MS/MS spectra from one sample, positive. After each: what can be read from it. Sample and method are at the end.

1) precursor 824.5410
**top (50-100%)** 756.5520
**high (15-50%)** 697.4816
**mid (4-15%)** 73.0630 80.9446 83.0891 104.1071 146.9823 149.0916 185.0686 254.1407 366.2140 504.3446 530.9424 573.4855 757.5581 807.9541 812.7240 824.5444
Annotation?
Formula: undetermined. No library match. It comes off at 15.7 min.

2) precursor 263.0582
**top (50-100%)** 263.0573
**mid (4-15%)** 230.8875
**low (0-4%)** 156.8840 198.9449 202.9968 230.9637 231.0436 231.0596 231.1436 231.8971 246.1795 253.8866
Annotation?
Likely inorganic or metal-containing ion. Confidence 0.65. It comes off at 13.5 min.

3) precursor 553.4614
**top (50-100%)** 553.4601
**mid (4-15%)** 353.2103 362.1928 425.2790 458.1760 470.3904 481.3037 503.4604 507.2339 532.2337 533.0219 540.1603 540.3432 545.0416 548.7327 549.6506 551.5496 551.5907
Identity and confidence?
Ion formula probably C35H62NaO3+. Another ion of the same compound would help confirm this. It comes off at 15.3 min.

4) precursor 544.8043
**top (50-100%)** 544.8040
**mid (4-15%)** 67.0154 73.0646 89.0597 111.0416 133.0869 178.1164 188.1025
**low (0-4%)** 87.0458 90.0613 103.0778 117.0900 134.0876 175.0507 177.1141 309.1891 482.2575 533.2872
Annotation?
Formula: undetermined. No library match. It comes off at 13.0 min.

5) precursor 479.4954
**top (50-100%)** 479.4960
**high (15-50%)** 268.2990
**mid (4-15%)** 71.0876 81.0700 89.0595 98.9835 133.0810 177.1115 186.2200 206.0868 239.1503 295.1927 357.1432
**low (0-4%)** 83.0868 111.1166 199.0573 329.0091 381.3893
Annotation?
Ion formula probably C31H63N2O+. It comes off at 15.6 min.

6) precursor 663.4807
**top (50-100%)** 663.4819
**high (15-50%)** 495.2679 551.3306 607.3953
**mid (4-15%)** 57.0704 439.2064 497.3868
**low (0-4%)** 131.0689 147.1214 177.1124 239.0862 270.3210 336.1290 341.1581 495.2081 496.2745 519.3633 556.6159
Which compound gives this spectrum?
Ion formula probably C37H68NaO8+. Another ion of the same compound would help confirm this. It comes off at 16.6 min.

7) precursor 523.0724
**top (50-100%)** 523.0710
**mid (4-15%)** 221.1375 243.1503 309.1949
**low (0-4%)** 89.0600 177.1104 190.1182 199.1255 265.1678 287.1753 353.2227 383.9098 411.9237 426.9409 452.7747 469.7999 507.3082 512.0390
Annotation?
Formula: undetermined. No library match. It comes off at 13.0 min.

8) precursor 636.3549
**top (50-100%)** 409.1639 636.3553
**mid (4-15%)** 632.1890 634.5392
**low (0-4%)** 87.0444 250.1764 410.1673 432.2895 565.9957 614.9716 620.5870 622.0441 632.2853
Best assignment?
Formula candidates: C37H50NO8+, score 0.21. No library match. It comes off at 13.4 min.

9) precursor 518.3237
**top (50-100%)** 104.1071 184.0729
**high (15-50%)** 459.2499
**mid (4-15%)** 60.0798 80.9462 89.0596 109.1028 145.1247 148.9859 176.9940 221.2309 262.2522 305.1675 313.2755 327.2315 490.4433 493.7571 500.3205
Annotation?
Neutral losses: C3H9N to 459.2499. Composition C24H50NNaO7P+; not identified further. Likely class: Glycerophospholipids. A better scan would help confirm this. Confidence 0.97. It comes off at 16.9 min.

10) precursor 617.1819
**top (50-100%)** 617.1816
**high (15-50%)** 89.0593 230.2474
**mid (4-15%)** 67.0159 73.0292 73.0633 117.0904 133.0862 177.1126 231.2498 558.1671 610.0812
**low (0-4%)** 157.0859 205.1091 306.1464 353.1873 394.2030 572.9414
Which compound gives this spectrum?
Formula: undetermined. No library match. It comes off at 14.0 min.

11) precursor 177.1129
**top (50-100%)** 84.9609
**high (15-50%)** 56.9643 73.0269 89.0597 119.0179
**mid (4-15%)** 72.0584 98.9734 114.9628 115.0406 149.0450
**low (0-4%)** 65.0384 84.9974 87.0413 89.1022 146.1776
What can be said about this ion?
Ion formula probably C8H17O4+. Possibly formed in the source. Some main peaks are unassigned, so the spectrum may be mixed. It comes off at 15.3 min.

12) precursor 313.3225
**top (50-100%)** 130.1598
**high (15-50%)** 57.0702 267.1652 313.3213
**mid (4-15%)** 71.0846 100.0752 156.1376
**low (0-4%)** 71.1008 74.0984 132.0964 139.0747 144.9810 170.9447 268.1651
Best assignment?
Ion C19H41N2O+, likely [M+H]+ of C19H40N2O; structure open. A better scan would help confirm this. Confidence 0.84. It comes off at 17.8 min.
Structure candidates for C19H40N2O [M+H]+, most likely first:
- 1-decyl-3-octylurea, CCCCCCCCCCNC(=O)NCCCCCCCC (0.41)
- other (0.59)

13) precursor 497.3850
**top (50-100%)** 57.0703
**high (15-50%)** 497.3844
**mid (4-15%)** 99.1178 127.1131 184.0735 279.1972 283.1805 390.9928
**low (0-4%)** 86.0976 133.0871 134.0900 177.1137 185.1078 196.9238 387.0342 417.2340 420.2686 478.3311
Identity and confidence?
Formula candidates: C29H53O6+, score 0.61. The first would be C29H52O6 as [M+H]+. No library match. It comes off at 15.7 min.

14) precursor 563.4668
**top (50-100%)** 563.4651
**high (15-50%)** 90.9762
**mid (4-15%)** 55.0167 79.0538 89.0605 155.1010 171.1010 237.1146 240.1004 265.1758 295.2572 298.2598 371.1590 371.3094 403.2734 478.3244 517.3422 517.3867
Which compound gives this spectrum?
Formula: undetermined. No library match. It comes off at 16.1 min.

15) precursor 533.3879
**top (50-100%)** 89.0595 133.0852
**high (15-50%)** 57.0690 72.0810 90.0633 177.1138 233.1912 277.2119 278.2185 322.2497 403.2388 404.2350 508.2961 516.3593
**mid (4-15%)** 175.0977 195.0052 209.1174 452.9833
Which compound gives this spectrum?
Neutral losses: NH3 to 516.3593. Formula: undetermined. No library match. It comes off at 16.6 min.

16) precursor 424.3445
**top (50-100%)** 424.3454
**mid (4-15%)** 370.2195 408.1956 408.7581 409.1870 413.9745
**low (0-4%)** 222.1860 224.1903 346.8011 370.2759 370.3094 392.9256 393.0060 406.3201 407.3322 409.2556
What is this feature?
Ion formula probably C25H46NO4+. A better scan would help confirm this. It comes off at 15.9 min.

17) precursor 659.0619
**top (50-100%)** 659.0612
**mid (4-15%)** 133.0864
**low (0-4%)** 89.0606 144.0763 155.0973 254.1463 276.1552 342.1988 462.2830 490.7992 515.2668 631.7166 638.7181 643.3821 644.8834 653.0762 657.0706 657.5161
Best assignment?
Formula: undetermined. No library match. It comes off at 12.9 min.

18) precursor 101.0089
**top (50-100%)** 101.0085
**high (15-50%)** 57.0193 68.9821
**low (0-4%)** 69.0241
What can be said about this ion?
Likely inorganic or metal-containing ion. A better scan would help confirm this. Confidence 0.73. It comes off at 13.3 min.

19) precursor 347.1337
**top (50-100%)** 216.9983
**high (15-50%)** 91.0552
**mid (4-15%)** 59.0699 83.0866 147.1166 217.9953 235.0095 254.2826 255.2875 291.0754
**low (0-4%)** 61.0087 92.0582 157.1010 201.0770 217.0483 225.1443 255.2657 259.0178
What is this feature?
Formula candidates: C15H23O9+, score 0.41. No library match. It comes off at 15.8 min.

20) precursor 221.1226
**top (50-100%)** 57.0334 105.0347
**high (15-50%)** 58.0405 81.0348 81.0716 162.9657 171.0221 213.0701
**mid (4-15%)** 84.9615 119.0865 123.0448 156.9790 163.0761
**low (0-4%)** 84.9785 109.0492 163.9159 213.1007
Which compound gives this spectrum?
Formula: undetermined. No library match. It comes off at 14.1 min.

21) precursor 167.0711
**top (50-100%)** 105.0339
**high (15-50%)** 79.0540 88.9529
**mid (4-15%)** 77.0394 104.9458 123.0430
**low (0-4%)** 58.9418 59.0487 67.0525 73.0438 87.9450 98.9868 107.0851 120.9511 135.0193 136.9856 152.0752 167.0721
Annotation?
[M+H]+ of C9H10O3, probably 2-Hydroxyethyl benzoate, O=C(OCCO)c1ccccc1. Likely class: Benzene and substituted derivatives. Confidence 0.73. It comes off at 14.2 min.
Structure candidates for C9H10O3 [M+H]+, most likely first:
- 2-Hydroxyethyl benzoate, O=C(OCCO)c1ccccc1 (0.73)
- other (0.27)

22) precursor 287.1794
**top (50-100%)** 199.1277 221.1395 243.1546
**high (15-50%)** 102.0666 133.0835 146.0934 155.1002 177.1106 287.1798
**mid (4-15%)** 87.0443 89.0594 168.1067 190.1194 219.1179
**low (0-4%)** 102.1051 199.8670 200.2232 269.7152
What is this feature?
Formula: undetermined. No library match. It comes off at 14.7 min.

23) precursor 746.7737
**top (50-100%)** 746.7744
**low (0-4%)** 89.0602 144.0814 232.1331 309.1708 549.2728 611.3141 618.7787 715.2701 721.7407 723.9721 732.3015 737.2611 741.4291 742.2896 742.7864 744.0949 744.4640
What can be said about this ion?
Formula: undetermined. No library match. It comes off at 13.1 min.

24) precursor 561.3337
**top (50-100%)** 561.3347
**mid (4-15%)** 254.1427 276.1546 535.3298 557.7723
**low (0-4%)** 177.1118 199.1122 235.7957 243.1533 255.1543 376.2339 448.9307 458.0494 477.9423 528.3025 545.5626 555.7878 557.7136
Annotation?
Formula: undetermined. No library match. It comes off at 13.1 min.

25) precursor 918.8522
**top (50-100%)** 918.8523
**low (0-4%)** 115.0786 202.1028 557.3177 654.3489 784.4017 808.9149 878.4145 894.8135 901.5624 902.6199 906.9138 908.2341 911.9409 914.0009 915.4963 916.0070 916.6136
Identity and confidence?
Ion formula probably C58H112NO6+. It comes off at 13.7 min.

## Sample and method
Sample origin: Mus musculus
MS platform: 6545 Q-TOF LC/MS
Study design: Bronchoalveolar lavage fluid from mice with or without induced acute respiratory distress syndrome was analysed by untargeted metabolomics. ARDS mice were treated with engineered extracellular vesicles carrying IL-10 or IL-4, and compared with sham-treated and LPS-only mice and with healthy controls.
Extract: chloroform-methanol-water (1:3:1)
Health: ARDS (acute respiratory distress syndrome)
Latitude and longitude as deposited: 40.00 N, 83.02 W
Material: bronchoalveolar lavage fluid
Treatment: IL-4 engineered extracellular vesicles
Data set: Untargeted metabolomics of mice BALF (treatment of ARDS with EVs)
